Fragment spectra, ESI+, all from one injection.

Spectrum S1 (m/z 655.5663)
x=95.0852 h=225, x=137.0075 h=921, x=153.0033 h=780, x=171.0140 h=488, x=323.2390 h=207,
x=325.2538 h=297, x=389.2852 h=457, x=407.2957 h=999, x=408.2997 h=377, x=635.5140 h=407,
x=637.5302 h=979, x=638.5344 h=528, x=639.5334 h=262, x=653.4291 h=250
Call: Best ion formula, uncertain: C43H75O4+. This spectrum alone may not be enough to confirm it. Some main peaks are unassigned, so the spectrum may be mixed. Retention 662 s.

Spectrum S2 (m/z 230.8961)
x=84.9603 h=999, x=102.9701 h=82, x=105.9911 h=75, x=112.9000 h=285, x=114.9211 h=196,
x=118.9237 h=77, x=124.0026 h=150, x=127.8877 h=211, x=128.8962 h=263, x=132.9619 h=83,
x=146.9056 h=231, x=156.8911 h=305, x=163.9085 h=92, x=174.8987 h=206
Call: Reads as inorganic or metal-containing ion. (p = 0.80). Retention 736 s.

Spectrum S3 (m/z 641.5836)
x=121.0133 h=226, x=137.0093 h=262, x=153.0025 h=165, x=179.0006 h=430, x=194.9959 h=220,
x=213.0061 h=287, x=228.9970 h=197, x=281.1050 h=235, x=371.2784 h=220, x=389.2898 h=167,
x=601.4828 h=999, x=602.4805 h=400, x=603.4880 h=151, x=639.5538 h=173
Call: Best ion formula, uncertain: C41H78NaO3+. This ion alone may not settle the call. Some main peaks are unassigned, so the spectrum may be mixed. Retention 628 s.

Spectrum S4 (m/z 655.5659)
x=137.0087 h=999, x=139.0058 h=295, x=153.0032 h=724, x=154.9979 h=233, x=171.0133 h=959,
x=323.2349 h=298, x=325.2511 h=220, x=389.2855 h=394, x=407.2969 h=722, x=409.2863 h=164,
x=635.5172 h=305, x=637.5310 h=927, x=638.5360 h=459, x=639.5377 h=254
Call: Best ion formula, uncertain: C43H75O4+. This spectrum alone may not be enough to confirm it. Some main peaks are unassigned, so the spectrum may be mixed. Retention 631 s.

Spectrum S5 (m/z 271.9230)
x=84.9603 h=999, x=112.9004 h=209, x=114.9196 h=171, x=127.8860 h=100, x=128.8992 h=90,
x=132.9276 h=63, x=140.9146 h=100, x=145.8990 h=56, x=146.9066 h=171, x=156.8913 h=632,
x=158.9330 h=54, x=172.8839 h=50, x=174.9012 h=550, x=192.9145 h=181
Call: Reads as inorganic or metal-containing ion. (p = 0.80). Retention 736 s.

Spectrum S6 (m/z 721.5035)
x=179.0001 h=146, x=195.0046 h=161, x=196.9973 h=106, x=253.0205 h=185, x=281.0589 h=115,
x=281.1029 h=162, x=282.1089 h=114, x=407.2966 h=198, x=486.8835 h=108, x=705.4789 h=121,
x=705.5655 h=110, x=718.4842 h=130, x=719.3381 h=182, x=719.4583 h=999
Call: Best ion formula, uncertain: C40H74KO8+. This ion alone may not settle the call. Retention 583 s.

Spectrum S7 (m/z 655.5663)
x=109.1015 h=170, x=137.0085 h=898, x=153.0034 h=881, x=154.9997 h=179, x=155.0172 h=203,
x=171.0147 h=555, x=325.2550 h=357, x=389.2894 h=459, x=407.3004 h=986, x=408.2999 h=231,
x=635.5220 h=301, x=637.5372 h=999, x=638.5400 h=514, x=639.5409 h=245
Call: Best ion formula, uncertain: C43H75O4+. This spectrum alone may not be enough to confirm it. Some main peaks are unassigned, so the spectrum may be mixed. Retention 598 s.

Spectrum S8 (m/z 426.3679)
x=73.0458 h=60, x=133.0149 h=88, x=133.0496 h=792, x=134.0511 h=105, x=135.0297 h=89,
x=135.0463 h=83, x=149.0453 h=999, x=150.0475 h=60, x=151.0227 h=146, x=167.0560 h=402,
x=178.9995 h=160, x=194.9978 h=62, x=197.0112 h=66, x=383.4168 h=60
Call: Reads as siloxane background ion. (p = 0.95). Retention 576 s.

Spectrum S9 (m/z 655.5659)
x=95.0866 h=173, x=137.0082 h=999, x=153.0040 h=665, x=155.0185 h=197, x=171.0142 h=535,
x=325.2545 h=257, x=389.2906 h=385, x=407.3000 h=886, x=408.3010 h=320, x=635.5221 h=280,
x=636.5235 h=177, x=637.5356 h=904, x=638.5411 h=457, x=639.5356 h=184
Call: Best ion formula, uncertain: C43H75O4+. This spectrum alone may not be enough to confirm it. Some main peaks are unassigned, so the spectrum may be mixed. Retention 565 s.

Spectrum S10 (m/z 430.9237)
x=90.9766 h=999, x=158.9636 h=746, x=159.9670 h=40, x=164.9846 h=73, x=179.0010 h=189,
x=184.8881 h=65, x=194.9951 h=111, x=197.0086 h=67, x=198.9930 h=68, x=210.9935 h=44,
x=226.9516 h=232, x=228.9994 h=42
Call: Reads as inorganic or metal-containing ion. (p = 0.80). Retention 730 s.

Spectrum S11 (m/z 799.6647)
x=179.0008 h=581, x=194.9967 h=339, x=210.9913 h=304, x=229.0028 h=239, x=263.0950 h=198,
x=281.1078 h=475, x=449.2942 h=386, x=533.3844 h=330, x=765.5997 h=272, x=779.6115 h=353,
x=781.6326 h=999, x=782.6365 h=621 ann=C46H89NO6P+ (loss of NH3), x=783.6335 h=452 ann=C45H88N2O6P+ (loss of CH4), x=796.5355 h=190
Call: A weak lead: SM 41:2;O2, C46H91N2O6P, [M+H]+. This scan alone may not settle the call. (p = 0.68). Retention 587 s.

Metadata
Mass spectrometer: maXis
Run type: blank
Data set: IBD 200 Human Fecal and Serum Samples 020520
